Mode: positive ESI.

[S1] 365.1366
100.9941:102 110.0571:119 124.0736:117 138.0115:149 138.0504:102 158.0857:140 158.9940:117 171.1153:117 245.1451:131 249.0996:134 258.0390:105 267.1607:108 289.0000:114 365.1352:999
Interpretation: Ion formula probably C20H22NaO5+. This scan alone may not settle the call. tR 0.7 min.

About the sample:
Organism: Homo sapiens
Acquired on: maXis
Study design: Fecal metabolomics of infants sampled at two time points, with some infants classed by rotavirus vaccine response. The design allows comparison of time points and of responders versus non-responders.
Extract: ethanol extraction
Recent antibiotic use: <6 months
Material: stool
Study: CMI - UVA Fecal Metabolomics 10.11.2018
Accession: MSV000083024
